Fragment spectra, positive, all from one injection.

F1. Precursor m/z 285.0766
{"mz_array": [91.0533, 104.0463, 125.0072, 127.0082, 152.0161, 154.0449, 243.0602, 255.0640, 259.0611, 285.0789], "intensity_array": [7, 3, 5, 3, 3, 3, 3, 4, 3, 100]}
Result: Best ion formula, uncertain: C16H14ClN2O+. This scan alone may not settle the call. Elutes at 715 s.

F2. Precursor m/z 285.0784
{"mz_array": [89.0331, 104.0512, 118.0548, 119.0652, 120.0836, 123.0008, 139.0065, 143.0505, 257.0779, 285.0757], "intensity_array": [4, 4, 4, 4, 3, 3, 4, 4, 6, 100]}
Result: Best ion formula, uncertain: C16H14ClN2O+. This scan alone may not settle the call. Elutes at 734 s.

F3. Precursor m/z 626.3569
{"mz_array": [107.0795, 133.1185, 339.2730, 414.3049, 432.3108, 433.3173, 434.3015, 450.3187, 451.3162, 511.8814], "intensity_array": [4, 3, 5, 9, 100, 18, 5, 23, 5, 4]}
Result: C32H52NO11+; most likely C32H51NO11 as [M+H]+. No structure assigned. Likely class: Steroids and steroid derivatives. (p = 0.89). Elutes at 664 s.
Peak formulas, by exact mass: 432.3108 = C26H42NO4+ loss of C6H10O7; 434.3015 = C29H40NO2+ loss of C3H12O9; 450.3187 = C26H44NO5+ loss of C6H8O6; 451.3162 = C30H43O3+ loss of C2H9NO8
Structure candidates for C32H51NO11 [M+H]+, most likely first: 24% Glycochenodeoxycholic acid 3-glucuronide, CC(CCC(=O)NCC(=O)O)C1CCC2C3C(O)CC4CC(OC5OC(C(=O)O)C(O)C(O)C5O)CCC4(C)C3CCC12C; 4% CC(CCC(=O)NCC(=O)O)C1CCC2C3CCC4CC(OC5OC(C(=O)O)C(O)C(O)C5O)CCC4(C)C3CC(O)C12C (in silico); 72% something else

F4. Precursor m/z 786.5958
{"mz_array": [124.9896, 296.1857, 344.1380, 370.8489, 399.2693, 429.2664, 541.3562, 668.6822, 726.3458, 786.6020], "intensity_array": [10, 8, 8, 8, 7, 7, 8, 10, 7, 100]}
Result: Best ion formula, uncertain: C44H85NO8P+. This scan alone may not settle the call. Elutes at 758 s.

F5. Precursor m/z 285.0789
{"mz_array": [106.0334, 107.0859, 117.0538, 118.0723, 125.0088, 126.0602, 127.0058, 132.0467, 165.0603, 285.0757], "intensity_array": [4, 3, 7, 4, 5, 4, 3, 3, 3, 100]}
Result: Best ion formula, uncertain: C16H14ClN2O+. This scan alone may not settle the call. Elutes at 727 s.

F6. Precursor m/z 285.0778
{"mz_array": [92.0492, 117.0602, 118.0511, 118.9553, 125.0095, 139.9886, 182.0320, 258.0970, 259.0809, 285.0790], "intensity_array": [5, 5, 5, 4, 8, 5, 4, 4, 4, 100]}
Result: Best ion formula, uncertain: C16H14ClN2O+. This scan alone may not settle the call. Elutes at 732 s.

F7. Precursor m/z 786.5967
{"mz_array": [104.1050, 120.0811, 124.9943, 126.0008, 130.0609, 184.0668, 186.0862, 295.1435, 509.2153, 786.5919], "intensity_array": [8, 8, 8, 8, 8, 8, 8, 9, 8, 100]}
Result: Best ion formula, uncertain: C44H85NO8P+. Elutes at 753 s.

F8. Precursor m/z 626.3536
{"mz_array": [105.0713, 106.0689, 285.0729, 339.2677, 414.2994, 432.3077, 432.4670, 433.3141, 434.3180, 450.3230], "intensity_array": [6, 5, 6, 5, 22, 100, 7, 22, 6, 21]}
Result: C32H52NO11+; most likely C32H51NO11 as [M+H]+. No structure assigned. (p = 0.80). Elutes at 677 s.
Peak formulas, by exact mass: 285.0729 = C16H13O5+; 339.2677 = C24H35O+; 414.2994 = C26H40NO3+; 432.3077 = C26H42NO4+ loss of C6H10O7; 433.3141 = C23H45O7+ loss of C9H7NO4; 450.3230 = C26H44NO5+ loss of C6H8O6
Structure candidates for C32H51NO11 [M+H]+, most likely first: 30% Glycochenodeoxycholic acid 3-glucuronide, CC(CCC(=O)NCC(=O)O)C1CCC2C3C(O)CC4CC(OC5OC(C(=O)O)C(O)C(O)C5O)CCC4(C)C3CCC12C; 3% CC(CCC(=O)NCC(=O)O)C1CCC2C3CCC4CC(OC5OC(C(=O)O)C(O)C(O)C5O)CCC4(C)C3CC(O)C12C (in silico); 67% something else

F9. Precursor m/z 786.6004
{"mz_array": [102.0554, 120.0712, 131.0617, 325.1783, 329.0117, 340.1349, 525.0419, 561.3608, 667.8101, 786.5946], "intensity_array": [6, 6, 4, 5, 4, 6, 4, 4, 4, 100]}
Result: Best ion formula, uncertain: C44H85NO8P+. This scan alone may not settle the call. Elutes at 756 s.

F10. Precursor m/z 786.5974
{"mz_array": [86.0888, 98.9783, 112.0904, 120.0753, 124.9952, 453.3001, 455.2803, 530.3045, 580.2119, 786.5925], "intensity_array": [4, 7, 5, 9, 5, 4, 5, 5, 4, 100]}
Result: Best ion formula, uncertain: C44H85NO8P+. This scan alone may not settle the call. Elutes at 751 s.

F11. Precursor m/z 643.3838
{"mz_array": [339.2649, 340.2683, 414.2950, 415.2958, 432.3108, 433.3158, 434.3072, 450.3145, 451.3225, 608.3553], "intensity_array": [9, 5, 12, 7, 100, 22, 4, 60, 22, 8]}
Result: C32H55N2O11+; most likely C32H51NO11 as [M+NH4]+. No structure assigned. This scan alone may not settle the call. (p = 0.80). Elutes at 668 s.
Peak formulas, by exact mass: 432.3108 = C26H42NO4+
Structure candidates for C32H51NO11 [M+NH4]+, most likely first: 13% Glycochenodeoxycholic acid 3-glucuronide, CC(CCC(=O)NCC(=O)O)C1CCC2C3C(O)CC4CC(OC5OC(C(=O)O)C(O)C(O)C5O)CCC4(C)C3CCC12C; 5% CC(CCC(=O)NCC(=O)O)C1CCC2C3CCC4CC(OC5OC(C(=O)O)C(O)C(O)C5O)CCC4(C)C3CC(O)C12C (in silico); 82% something else

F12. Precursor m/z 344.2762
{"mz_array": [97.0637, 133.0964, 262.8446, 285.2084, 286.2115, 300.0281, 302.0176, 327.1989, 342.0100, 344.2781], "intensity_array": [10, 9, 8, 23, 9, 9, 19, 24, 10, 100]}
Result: Best ion formula, uncertain: C19H38NO4+. This scan alone may not settle the call. Elutes at 714 s.

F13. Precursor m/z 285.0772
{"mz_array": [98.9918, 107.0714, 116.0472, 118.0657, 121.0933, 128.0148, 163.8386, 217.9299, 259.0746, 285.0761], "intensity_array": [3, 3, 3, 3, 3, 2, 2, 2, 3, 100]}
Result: Best ion formula, uncertain: C16H14ClN2O+. This scan alone may not settle the call. Elutes at 724 s.

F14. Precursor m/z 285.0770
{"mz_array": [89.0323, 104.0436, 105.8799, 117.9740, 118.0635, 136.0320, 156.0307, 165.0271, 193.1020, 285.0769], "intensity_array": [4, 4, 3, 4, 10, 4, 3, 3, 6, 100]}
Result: Best ion formula, uncertain: C16H14ClN2O+. This scan alone may not settle the call. Elutes at 730 s.

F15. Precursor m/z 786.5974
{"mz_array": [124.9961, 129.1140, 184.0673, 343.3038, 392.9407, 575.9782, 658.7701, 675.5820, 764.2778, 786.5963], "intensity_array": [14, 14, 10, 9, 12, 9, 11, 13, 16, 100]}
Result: Best ion formula, uncertain: C44H85NO8P+. Elutes at 735 s.

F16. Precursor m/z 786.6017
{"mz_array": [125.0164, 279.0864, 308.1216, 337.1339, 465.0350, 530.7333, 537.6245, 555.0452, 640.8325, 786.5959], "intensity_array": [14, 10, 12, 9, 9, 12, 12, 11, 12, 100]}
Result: Best ion formula, uncertain: C44H85NO8P+. This scan alone may not settle the call. Elutes at 728 s.

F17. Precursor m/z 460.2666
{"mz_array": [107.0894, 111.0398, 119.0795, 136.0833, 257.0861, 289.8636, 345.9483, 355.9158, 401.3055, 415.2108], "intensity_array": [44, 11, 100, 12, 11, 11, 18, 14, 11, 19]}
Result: Best ion formula, uncertain: C26H38NO6+. This scan alone may not settle the call. Much of the strong signal is not assigned to this ion. Elutes at 760 s.

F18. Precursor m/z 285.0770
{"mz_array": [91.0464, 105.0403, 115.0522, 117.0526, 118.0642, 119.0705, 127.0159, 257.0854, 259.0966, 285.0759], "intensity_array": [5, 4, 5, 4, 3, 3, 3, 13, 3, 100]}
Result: Best ion formula, uncertain: C16H14ClN2O+. This scan alone may not settle the call. Elutes at 712 s.

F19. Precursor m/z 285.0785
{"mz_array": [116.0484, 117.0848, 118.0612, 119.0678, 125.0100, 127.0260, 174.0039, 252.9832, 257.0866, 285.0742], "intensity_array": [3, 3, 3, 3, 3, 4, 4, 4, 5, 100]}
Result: Ranked ion formulas (unconfirmed): C8H14N4NaO6+ 0.10. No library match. Elutes at 697 s.

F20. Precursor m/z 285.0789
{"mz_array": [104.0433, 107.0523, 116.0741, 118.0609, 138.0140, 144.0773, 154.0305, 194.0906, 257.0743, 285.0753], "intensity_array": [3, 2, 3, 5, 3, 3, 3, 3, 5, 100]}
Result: Best ion formula, uncertain: C16H14ClN2O+. This scan alone may not settle the call. Elutes at 733 s.

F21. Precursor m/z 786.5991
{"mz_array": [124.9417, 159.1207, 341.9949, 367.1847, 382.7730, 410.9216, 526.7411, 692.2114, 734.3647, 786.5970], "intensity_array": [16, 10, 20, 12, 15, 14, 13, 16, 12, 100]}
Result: Best ion formula, uncertain: C44H85NO8P+. This scan alone may not settle the call. Much of the strong signal is not assigned to this ion. Elutes at 725 s.

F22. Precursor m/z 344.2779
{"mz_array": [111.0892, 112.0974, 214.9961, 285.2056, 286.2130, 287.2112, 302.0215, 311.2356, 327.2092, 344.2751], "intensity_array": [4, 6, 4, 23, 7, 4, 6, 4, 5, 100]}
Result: Best ion formula, uncertain: C19H38NO4+. Elutes at 716 s.

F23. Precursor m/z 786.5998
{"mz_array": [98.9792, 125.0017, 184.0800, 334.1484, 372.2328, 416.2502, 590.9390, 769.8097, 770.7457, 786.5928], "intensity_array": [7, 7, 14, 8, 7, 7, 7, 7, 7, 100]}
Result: Best ion formula, uncertain: C44H85NO8P+. Elutes at 747 s.

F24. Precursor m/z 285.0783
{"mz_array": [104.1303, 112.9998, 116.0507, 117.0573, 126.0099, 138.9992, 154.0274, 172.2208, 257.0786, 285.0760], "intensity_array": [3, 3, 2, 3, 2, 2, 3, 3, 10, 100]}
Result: C16H14ClN2O+; most likely C16H13ClN2O as [M+H]+. No structure assigned. Elutes at 722 s.

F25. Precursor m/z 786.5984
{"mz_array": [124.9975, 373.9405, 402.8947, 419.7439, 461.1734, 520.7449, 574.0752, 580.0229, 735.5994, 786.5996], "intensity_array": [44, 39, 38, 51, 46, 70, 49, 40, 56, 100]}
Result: Best ion formula, uncertain: C44H85NO8P+. Much of the strong signal is not assigned to this ion. Elutes at 694 s.

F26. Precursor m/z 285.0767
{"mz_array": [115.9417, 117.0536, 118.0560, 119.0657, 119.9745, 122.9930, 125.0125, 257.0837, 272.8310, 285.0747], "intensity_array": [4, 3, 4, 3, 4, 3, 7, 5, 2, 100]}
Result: Best ion formula, uncertain: C16H14ClN2O+. This scan alone may not settle the call. Elutes at 725 s.

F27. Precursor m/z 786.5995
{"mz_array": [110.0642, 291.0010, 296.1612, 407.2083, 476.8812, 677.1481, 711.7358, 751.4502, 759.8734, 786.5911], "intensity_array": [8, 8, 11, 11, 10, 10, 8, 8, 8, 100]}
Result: Best ion formula, uncertain: C44H85NO8P+. This scan alone may not settle the call. Elutes at 740 s.

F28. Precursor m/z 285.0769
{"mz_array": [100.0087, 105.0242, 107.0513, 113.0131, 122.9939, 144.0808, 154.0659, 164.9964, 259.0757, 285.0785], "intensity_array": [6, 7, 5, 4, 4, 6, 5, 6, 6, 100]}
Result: Fragments with one fitting formula: 144.0808 C10H10N+. No confident formula. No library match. Elutes at 735 s.

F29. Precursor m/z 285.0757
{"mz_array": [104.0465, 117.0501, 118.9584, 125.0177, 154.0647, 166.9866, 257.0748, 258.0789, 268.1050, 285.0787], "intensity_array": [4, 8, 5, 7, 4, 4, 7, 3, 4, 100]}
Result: Best ion formula, uncertain: C16H14ClN2O+. This scan alone may not settle the call. Elutes at 717 s.

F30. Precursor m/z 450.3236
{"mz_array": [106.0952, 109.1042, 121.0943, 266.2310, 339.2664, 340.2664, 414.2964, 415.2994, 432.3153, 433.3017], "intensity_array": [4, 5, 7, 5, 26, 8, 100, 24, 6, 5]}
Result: C26H44NO5+; most likely C26H43NO5 as [M+H]+. No structure assigned. Likely class: Steroids and steroid derivatives. (p = 0.93). Elutes at 711 s.
Peak formulas, by exact mass: 339.2664 = C24H35O+ loss of C2H9NO4; 414.2964 = C26H40NO3+ loss of 2 H2O
Structure candidates for C26H43NO5 [M+H]+, most likely first: 30% glycodeoxycholic acid, CC(CCC(=O)NCC(=O)O)C1CCC2C3CCC4CC(O)CCC4(C)C3CC(O)C12C; 3% Glycohyodeoxycholic acid, CC(CCC(=O)NCC(=O)O)C1CCC2C3CC(O)C4CC(O)CCC4(C)C3CCC12C; 67% something else

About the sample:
Source: Homo sapiens
Instrument: micrOTOF-Q II
This injection: material: blood; method: reverse phase C18, ESI positive, micrOTOF-Q II; clinical group: COVID-19 (SARS-CoV-2), hospitalized; extract: acetonitrile-methanol (1:1)
Study: Randomized clinical trial for the treatment of moderate to severe cases of the disease caused by the new coronavirus-2019 with chloroquine and placebo versus chloroquine and colchicine
